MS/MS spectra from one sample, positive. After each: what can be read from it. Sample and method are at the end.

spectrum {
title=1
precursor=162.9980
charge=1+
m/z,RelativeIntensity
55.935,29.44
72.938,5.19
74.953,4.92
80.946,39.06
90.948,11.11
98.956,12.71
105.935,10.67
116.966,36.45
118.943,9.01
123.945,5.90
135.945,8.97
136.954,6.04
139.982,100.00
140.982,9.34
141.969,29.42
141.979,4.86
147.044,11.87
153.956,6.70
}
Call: Likely inorganic or metal-containing ion. Confidence 0.65. tR 860 s.

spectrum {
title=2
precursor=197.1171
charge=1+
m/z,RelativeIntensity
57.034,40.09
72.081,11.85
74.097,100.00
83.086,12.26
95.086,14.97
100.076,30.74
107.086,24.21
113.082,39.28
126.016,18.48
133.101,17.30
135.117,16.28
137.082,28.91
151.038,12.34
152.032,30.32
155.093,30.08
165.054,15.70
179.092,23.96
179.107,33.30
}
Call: Composition C11H17O3+; not identified further. Some main peaks are unassigned, so the spectrum may be mixed. tR 863 s.

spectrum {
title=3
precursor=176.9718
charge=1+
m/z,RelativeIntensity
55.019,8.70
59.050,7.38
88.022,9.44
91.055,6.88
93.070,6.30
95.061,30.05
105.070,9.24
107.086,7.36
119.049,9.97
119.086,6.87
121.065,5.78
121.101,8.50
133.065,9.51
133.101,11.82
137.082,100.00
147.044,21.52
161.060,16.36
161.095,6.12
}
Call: Likely iron adduct ion: FeC4H6N2ONa+. A better scan would help confirm this. Confidence 0.93. tR 861 s.

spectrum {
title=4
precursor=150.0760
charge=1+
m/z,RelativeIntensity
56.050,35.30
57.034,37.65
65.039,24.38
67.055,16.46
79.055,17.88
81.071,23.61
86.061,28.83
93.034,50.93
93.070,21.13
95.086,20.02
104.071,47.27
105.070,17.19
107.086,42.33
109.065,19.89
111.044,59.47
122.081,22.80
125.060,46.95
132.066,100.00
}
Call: Ion C5H12NO4+, likely [M+H]+ of C5H11NO4; structure open. Some main peaks are unassigned, so the spectrum may be mixed. tR 869 s.

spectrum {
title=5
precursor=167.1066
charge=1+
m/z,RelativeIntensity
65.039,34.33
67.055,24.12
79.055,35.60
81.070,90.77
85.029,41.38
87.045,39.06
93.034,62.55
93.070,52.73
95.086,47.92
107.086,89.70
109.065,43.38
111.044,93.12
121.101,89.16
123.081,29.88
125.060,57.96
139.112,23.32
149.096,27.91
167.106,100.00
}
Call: Mass differences fit CO to 139.112, C3H6 to 125.060, C4H8 to 111.044, C2H4O2 to 107.086. By mass alone: 139.112 C9H15O+, 125.060 C7H9O2+, 111.044 C6H7O2+, 109.065 C7H9O+, 107.086 C8H11+, 95.086 C7H11+, 93.070 C7H9+, 93.034 C6H5O+, 87.045 C4H7O2+, 85.029 C4H5O2+, 81.070 C6H9+, 79.055 C6H7+, 67.055 C5H7+, 65.039 C5H5+. tR 862 s.

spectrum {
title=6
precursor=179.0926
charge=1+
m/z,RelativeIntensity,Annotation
59.050,6.41,C3H7O+
68.050,6.85,C4H6N+
93.070,7.36,
95.061,32.64,C5H7N2+ (C3H4N2O lost)
105.070,5.92,
107.086,7.04,
119.086,5.12,
120.056,5.84,C6H6N3+ (C2H5NO lost)
121.101,12.63,
133.065,5.32,
133.101,5.22,
135.081,4.71,
137.082,100.00,C6H9N4+ (C2H2O lost)
138.086,5.40,
147.044,6.22,
161.059,5.35,
161.096,4.76,
179.092,9.44,C8H11N4O+ (precursor)
}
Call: Ion C8H11N4O+, likely [M+H]+ of C8H10N4O; structure open. Confidence 0.79. tR 869 s.

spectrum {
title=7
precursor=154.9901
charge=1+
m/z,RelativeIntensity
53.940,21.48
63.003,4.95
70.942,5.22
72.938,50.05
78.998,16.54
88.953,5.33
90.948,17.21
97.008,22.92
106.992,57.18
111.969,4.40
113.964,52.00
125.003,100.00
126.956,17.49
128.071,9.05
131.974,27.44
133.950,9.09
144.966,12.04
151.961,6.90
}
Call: Likely iron adduct ion: FeC4H7N2O+. Confidence 0.90. tR 859 s.

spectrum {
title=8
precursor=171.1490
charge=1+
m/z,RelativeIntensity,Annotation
55.055,15.30,C4H7+
57.034,100.00,C3H5O+
57.071,15.80,C4H9+
69.071,9.06,C5H9+
72.045,94.58,C3H6NO+ (C6H13N lost)
73.047,10.12,
83.086,28.47,C6H11+ (C3H8N2O lost)
87.045,9.30,
89.071,93.16,C3H9N2O+ (C6H10 lost)
89.964,8.27,
91.057,7.82,
105.055,7.97,
111.044,8.65,
131.086,86.52,
132.066,10.64,
132.080,14.56,
146.081,52.34,
171.149,76.22,C9H19N2O+ (precursor)
}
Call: Ion C9H19N2O+, likely [M+H]+ of C9H18N2O; structure open. Confidence 0.74. tR 868 s.

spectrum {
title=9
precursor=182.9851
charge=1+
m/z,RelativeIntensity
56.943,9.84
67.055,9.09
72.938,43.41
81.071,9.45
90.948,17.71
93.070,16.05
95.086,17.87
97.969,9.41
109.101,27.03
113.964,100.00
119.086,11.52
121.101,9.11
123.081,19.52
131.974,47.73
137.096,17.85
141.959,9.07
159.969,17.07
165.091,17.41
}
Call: Likely inorganic or metal-containing ion. A better scan would help confirm this. Confidence 0.78. tR 861 s.

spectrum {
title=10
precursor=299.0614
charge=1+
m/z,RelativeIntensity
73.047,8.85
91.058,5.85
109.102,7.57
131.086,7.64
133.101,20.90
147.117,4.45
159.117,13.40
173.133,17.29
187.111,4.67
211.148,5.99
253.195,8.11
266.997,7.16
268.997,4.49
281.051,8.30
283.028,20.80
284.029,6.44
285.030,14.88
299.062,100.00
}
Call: Likely metal adduct ion. A better scan would help confirm this. Confidence 0.73. tR 869 s.

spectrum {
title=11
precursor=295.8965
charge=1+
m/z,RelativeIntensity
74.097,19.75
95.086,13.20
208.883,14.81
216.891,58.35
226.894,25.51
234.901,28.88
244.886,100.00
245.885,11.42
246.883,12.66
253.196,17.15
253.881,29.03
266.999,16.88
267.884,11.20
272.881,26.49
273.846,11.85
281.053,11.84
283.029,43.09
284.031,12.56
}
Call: Likely inorganic or metal-containing ion. Confidence 0.80. tR 859 s.

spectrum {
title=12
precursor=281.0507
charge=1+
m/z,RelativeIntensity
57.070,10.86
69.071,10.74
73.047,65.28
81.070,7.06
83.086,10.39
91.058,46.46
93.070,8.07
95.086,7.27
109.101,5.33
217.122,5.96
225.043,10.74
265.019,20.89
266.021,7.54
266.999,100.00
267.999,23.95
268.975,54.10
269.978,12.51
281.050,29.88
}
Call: Likely magnesium adduct ion: MgC8H16NO6Cl+. Confidence 0.96. tR 863 s.

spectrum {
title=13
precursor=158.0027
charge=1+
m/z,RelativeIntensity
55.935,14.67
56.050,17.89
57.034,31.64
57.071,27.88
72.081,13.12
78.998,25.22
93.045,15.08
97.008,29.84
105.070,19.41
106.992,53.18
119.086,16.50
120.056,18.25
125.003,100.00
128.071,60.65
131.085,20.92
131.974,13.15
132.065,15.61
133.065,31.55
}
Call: Not annotated. tR 869 s.

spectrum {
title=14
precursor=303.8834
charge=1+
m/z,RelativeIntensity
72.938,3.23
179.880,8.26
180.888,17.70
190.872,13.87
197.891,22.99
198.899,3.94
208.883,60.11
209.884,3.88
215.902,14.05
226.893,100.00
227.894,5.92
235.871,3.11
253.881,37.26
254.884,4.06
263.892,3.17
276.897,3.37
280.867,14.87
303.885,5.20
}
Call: Likely inorganic or metal-containing ion. Confidence 0.80. tR 860 s.

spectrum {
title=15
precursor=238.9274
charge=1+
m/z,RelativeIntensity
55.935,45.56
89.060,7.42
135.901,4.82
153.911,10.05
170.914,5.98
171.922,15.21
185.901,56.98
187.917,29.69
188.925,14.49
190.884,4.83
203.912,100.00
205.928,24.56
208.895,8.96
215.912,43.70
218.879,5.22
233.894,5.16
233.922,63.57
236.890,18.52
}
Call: Likely inorganic or metal-containing ion. Confidence 0.80. tR 860 s.

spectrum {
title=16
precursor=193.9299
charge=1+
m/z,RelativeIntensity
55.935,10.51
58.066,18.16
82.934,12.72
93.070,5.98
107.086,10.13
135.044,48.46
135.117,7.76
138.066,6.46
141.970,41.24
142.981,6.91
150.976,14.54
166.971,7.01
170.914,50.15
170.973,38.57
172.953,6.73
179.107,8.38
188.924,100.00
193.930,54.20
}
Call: Likely inorganic or metal-containing ion. Confidence 0.80. tR 860 s.

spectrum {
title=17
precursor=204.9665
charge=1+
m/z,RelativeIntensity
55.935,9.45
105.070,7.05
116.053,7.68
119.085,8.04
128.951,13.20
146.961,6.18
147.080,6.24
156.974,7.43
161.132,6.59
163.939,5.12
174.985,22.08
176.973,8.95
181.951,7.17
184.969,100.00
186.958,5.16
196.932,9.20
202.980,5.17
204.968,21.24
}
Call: Likely inorganic or metal-containing ion. Confidence 0.80. tR 861 s.

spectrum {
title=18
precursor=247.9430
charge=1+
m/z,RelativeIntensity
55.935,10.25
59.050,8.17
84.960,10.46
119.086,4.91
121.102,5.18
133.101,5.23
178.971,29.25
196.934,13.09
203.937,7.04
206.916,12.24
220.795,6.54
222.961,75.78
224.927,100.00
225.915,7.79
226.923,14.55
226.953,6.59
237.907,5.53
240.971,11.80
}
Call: Likely inorganic or metal-containing ion. Confidence 0.80. tR 861 s.

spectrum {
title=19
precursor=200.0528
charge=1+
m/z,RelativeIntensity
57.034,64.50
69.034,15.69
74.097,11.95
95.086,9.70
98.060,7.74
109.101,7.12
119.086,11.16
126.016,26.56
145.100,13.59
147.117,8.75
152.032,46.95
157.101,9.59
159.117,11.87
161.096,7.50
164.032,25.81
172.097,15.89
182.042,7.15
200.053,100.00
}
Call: Mass differences fit H2O to 182.042, 2 H2O to 164.032. By mass alone: 98.060 C5H8NO+, 69.034 C4H5O+. tR 863 s.

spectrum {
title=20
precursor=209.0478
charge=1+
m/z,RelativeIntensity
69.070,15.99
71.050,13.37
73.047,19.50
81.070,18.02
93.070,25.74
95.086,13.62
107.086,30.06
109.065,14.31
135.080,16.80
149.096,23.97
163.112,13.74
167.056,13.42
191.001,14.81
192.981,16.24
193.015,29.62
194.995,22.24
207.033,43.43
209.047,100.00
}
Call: Likely siloxane background ion. A better scan would help confirm this. Confidence 0.93. tR 869 s.

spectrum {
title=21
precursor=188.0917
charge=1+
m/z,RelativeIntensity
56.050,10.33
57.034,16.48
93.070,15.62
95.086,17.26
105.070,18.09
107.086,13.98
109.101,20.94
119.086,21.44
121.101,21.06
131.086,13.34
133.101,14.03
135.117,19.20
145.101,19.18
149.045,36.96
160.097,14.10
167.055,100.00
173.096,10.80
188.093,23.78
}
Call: Ion formula probably C8H14NO4+. A better scan would help confirm this. Some main peaks are unassigned, so the spectrum may be mixed. tR 864 s.

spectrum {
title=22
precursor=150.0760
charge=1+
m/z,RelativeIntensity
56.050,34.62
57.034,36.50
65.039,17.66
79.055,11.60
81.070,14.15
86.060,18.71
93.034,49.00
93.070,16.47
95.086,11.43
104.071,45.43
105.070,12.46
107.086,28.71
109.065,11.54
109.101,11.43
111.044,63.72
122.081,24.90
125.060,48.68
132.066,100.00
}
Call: Ion C5H12NO4+, likely [M+H]+ of C5H11NO4; structure open. tR 863 s.

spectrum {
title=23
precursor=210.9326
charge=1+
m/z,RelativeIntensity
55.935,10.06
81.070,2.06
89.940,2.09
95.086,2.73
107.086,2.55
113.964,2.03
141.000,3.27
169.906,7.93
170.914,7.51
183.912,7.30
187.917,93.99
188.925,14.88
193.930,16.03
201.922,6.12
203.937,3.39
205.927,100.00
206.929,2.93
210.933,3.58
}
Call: Likely iron adduct ion: FeC3H6NO4Cl+. Confidence 0.75. tR 860 s.

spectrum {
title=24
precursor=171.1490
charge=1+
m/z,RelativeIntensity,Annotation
55.055,11.11,C4H7+
56.050,6.27,C3H6N+
57.034,100.00,C3H5O+
57.070,5.38,C4H9+
69.034,5.60,C4H5O+
69.070,5.45,C5H9+
72.045,56.20,C3H6NO+ (C6H13N lost)
83.086,16.55,C6H11+ (C3H8N2O lost)
86.060,5.26,C4H8NO+ (C5H11N lost)
87.045,6.89,
89.071,56.98,C3H9N2O+ (C6H10 lost)
98.060,5.38,C5H8NO+ (C4H11N lost)
105.055,9.28,
131.085,28.10,
132.066,11.21,
132.080,8.12,
146.081,55.91,
171.149,44.36,C9H19N2O+ (precursor)
}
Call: Ion C9H19N2O+, likely [M+H]+ of C9H18N2O; structure open. Confidence 0.74. tR 862 s.

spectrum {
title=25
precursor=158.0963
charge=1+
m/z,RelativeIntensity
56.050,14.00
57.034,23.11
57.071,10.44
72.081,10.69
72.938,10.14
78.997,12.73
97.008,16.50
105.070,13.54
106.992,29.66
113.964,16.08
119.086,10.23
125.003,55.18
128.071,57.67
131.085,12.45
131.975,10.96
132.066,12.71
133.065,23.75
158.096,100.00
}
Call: By mass alone: 105.070 C8H9+. tR 866 s.

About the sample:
Source given for the study: environmental samples
MS platform: Q Exactive HF
Preparation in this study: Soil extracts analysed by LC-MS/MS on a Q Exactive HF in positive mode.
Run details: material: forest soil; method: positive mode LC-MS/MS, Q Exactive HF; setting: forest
Data set: Tuebingen Forest Soil Meta-Metabolome
Repository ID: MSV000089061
